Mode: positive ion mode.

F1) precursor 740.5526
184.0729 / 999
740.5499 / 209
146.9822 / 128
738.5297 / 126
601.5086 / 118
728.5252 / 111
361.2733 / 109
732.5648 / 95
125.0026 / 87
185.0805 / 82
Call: Tentatively the lipid PC O-34:4 (C42H78NO7P, [M+H]+). This scan alone may not settle the call. Estimated probability 0.67. Retention 16.7 min.
Assigned peaks: 361.2733 C23H37O3+; 740.5499 C42H79NO7P+ (precursor)

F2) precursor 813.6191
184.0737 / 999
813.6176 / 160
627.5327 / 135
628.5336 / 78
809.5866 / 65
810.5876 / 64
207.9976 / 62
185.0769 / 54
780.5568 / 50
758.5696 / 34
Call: Probably PC 38:3, C46H86NO8P, as [M+H]+. What was isolated is the M+1 isotope of that ion. Estimated probability 0.71. Retention 16.8 min.

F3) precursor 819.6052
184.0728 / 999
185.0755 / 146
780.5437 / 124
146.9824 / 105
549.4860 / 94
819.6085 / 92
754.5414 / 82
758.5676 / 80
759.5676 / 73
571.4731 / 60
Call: Probably PC O-40:7, C48H84NO7P, as [M+H]+. What was isolated is the M+1 isotope of that ion. Estimated probability 0.70. Retention 16.6 min.

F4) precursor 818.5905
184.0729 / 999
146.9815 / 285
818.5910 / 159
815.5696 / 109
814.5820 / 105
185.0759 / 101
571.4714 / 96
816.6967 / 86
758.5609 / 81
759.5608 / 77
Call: Probably PC 36:2;O2, C44H84NO10P, as [M+H]+. This scan alone may not settle the call. Estimated probability 0.71. Retention 16.9 min.

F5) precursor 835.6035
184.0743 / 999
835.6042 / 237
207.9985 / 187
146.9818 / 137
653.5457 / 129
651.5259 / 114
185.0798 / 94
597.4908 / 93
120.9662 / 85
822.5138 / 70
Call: Probably PC 40:6, C48H84NO8P, as [M+H]+. What was isolated is the M+1 isotope of that ion. Estimated probability 0.83. Retention 16.6 min.

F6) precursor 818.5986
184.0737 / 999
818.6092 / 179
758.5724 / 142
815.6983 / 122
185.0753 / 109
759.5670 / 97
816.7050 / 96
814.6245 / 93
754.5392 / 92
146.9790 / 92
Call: Tentatively the lipid PC O-40:7 (C48H84NO7P, [M+H]+). This scan alone may not settle the call. Estimated probability 0.64. Retention 16.8 min.
Assigned peaks: 759.5670 C46H80O6P+ loss of C2H5NO; 818.6092 C48H85NO7P+ (precursor)

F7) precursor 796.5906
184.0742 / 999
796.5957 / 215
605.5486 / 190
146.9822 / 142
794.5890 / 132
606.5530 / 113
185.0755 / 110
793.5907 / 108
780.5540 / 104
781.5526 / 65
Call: Tentative composition C45H83NO8P+. Retention 16.8 min.
Assigned peaks: 605.5486 C39H73O4+ loss of C6H10NO4P; 780.5540 C44H79NO8P+ loss of CH4

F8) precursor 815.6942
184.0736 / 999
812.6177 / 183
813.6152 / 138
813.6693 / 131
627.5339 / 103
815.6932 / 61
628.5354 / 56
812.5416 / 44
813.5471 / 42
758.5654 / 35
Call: Tentatively the lipid SM 42:1;O2 (C47H95N2O6P, [M+H]+). Estimated probability 0.56. Retention 16.8 min.

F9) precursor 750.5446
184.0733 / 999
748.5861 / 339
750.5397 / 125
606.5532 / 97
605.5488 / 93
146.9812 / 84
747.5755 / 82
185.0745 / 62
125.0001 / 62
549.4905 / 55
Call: [M+H]+ of C40H80NO7PS; a weak lead is palmitoyl monothiophosphatidylcholine, CCCCCCCCCCCCCCCC(=O)OCC(COP(=O)([O-])OCC[N+](C)(C)C)SC(=O)CCCCCCCCCCCCCCC or something close to it. Likely class: Glycerophospholipids. Estimated probability 0.61. Retention 16.7 min.
Structure candidates for C40H80NO7PS [M+H]+, most likely first: palmitoyl monothiophosphatidylcholine, CCCCCCCCCCCCCCCC(=O)OCC(COP(=O)([O-])OCC[N+](C)(C)C)SC(=O)CCCCCCCCCCCCCCC 0.12; something else 0.88

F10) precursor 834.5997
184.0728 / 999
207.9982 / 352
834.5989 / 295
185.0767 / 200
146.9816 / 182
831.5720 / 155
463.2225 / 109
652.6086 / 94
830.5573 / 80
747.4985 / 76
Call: Likely formula C48H84NO8P ([M+H]+, ion C48H85NO8P+). Likely class: Glycerophospholipids. Estimated probability 0.95. Retention 16.6 min.
Assigned peaks: 463.2225 C25H36O6P+; 747.4985 C43H72O8P+ loss of C5H13N; 834.5989 C48H85NO8P+ (precursor)

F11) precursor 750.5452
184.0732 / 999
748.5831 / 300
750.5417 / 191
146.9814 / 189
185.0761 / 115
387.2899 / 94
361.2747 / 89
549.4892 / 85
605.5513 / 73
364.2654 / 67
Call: [M+H]+ of C40H80NO7PS; a weak lead is palmitoyl monothiophosphatidylcholine, CCCCCCCCCCCCCCCC(=O)OCC(COP(=O)([O-])OCC[N+](C)(C)C)SC(=O)CCCCCCCCCCCCCCC or something close to it. Likely class: Glycerophospholipids. Estimated probability 0.60. Retention 16.5 min.
Structure candidates for C40H80NO7PS [M+H]+, most likely first: palmitoyl monothiophosphatidylcholine, CCCCCCCCCCCCCCCC(=O)OCC(COP(=O)([O-])OCC[N+](C)(C)C)SC(=O)CCCCCCCCCCCCCCC 0.11; something else 0.89
Assigned peaks: 549.4892 C35H65O4+; 605.5513 C39H73O4+ loss of CH8NO3PS; 750.5417 C40H81NO7PS+ (precursor)

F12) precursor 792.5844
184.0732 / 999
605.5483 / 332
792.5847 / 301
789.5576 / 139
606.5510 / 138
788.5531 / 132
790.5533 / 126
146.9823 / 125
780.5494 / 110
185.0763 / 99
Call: Tentatively the lipid PC O-38:6 (C46H82NO7P, [M+H]+). This scan alone may not settle the call. Estimated probability 0.55. Retention 16.8 min.
Assigned peaks: 605.5483 C39H73O4+ loss of C7H10NO3P; 792.5847 C46H83NO7P+ (precursor)

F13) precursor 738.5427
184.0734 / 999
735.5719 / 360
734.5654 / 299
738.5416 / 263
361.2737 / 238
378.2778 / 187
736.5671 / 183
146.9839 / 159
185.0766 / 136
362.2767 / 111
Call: Tentative composition C42H77NO7P+. Estimated probability 0.69. Retention 16.8 min.
Assigned peaks: 361.2737 C23H37O3+; 738.5416 C42H77NO7P+ (precursor)

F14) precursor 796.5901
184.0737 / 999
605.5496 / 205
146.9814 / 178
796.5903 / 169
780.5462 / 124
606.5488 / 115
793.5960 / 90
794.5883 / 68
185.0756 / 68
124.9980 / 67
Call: Tentative composition C45H83NO8P+. Retention 16.8 min.
Assigned peaks: 605.5496 C39H73O4+ loss of C6H10NO4P; 606.5488 C38H72NO4+ loss of C7H11O4P

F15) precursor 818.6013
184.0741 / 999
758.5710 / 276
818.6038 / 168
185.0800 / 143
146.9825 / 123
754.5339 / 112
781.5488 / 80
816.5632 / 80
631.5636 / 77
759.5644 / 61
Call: Tentatively the lipid PC O-40:7 (C48H84NO7P, [M+H]+). This scan alone may not settle the call. Estimated probability 0.62. Retention 16.8 min.
Assigned peaks: 631.5636 C41H75O4+ loss of C7H10NO3P; 754.5339 C46H75O6P+•; 759.5644 C46H80O6P+ loss of C2H5NO; 818.6038 C48H85NO7P+ (precursor)

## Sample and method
Source: Homo sapiens
MS platform: maXis
Run details: extract: ethyl acetate:methanol:water 2:2:1; clinical group: cystic fibrosis; material: lung tissue
Data set: Cystic Fibrosis Human lung tissue
Tags: cystic fibrosis, human tissue, lung
Accession: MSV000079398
